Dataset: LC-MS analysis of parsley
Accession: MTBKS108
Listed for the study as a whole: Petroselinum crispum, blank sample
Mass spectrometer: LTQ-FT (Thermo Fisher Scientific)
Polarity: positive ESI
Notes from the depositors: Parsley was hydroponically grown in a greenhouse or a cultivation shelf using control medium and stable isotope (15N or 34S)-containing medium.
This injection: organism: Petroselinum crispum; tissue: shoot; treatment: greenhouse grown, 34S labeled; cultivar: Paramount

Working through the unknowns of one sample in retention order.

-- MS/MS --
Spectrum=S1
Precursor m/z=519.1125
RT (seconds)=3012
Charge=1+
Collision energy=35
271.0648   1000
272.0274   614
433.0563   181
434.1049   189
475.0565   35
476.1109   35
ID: Ion formula C24H23O13+; adduct and structure open. A better scan would help confirm this.

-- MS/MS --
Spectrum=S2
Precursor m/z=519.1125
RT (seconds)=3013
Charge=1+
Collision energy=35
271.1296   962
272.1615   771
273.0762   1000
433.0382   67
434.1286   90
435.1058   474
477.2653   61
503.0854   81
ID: Best ion formula, uncertain: C24H23O13+. A better scan would help confirm this. Much of the strong signal is not assigned to this ion.

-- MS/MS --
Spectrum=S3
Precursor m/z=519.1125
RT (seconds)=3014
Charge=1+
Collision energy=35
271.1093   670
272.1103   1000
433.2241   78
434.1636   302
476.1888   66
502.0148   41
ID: Best ion formula, uncertain: C24H23O13+. A better scan would help confirm this.

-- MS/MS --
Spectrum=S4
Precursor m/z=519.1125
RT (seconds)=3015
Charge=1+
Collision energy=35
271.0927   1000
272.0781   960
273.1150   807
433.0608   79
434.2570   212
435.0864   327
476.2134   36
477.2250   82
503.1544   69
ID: Best ion formula, uncertain: C24H23O13+. A better scan would help confirm this. Much of the strong signal is not assigned to this ion.

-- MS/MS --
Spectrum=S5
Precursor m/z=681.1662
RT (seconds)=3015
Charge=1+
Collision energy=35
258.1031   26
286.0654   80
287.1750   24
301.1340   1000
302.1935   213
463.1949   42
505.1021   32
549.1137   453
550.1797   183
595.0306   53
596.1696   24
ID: Ion formula C30H33O18+; adduct and structure open. A better scan would help confirm this. Much of the strong signal is not assigned to this ion.

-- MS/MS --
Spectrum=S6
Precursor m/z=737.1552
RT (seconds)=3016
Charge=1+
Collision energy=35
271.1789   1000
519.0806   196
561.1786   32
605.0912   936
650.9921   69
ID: Candidate ion formulas, none certain: C24H39N2O20P2+, score 0.11.

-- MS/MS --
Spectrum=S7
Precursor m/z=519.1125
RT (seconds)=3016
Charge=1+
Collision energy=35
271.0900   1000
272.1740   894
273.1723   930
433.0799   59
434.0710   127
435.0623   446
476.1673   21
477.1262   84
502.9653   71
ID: Best ion formula, uncertain: C24H23O13+. A better scan would help confirm this. Much of the strong signal is not assigned to this ion.

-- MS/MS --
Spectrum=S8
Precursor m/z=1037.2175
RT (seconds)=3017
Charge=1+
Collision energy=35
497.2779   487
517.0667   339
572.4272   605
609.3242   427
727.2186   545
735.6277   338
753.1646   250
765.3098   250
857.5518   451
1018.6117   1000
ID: Ion formula C48H45O26+; adduct and structure open. Another ion of the same compound would help confirm this. Much of the strong signal is not assigned to this ion.

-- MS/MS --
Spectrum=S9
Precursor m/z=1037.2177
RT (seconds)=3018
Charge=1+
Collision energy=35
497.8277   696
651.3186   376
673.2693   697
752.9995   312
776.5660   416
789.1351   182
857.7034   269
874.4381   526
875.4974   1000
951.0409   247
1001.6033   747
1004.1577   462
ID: Ion formula C48H45O26+; adduct and structure open. Another ion of the same compound would help confirm this. Much of the strong signal is not assigned to this ion.

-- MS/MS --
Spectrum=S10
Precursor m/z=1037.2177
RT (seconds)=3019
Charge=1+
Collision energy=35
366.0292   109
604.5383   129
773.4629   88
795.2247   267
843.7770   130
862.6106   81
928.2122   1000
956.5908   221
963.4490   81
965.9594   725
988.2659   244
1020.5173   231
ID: Ion formula C48H45O26+; adduct and structure open. Another ion of the same compound would help confirm this. Much of the strong signal is not assigned to this ion.

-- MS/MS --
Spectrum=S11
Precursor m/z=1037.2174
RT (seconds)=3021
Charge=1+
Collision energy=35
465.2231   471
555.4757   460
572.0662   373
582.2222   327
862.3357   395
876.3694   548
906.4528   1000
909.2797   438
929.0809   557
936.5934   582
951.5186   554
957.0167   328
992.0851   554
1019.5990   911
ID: Ion formula C48H45O26+; adduct and structure open. Another ion of the same compound would help confirm this. Much of the strong signal is not assigned to this ion.

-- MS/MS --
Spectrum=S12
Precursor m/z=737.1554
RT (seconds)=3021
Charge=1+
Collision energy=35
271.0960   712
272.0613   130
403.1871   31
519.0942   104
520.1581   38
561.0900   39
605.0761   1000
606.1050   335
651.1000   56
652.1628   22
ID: Candidate ion formulas, none certain: C35H39BrNaO11+, score 0.11.

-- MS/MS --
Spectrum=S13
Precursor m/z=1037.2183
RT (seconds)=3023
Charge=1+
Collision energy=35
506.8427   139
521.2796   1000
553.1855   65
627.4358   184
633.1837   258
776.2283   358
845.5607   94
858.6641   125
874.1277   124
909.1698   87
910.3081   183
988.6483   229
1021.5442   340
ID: Ion formula C48H45O26+; adduct and structure open. Another ion of the same compound would help confirm this. Much of the strong signal is not assigned to this ion.

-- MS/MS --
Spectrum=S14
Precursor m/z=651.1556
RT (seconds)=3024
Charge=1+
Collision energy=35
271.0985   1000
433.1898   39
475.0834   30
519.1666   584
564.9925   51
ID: Ion formula C29H31O17+; adduct and structure open. A better scan would help confirm this.

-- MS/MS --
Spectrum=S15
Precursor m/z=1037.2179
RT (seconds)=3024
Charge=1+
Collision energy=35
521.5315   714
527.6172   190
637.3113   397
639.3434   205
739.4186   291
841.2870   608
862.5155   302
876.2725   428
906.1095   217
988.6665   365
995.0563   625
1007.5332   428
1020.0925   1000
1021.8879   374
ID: Ion formula C48H45O26+; adduct and structure open. Another ion of the same compound would help confirm this. Much of the strong signal is not assigned to this ion.
